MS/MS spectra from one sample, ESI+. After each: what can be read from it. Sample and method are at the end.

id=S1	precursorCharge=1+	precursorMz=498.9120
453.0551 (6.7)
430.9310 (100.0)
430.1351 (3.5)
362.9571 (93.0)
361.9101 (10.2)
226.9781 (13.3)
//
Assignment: Reads as inorganic or metal-containing ion. It comes off at 1.5 min.

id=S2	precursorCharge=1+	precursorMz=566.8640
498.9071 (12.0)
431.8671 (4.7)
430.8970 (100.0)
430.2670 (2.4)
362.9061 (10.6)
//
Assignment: Reads as inorganic or metal-containing ion. It comes off at 1.5 min.

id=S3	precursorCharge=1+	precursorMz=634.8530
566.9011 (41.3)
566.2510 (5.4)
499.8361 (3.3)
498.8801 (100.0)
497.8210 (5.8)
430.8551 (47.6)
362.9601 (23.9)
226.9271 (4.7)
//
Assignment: Reads as inorganic or metal-containing ion. It comes off at 1.5 min.

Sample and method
Source: Trichophyton erinacei
Instrument: Orbitrap Fusion
Study design: Culture broth extracts of the dermatophyte Trichophyton erinacei type strain were profiled by LC-MS and molecular networking to detect beta-lactam antibiotics. A pure penicillin G standard was run for comparison.
Medium: Sabouraud dextrose broth
Extract: HP-20 resin, acetone eluate
Strain: IMI 101051
Material: culture broth extract
Title: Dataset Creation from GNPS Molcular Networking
Keywords: Hedgehog, Trichophyton, Benzylpenicillin
Repository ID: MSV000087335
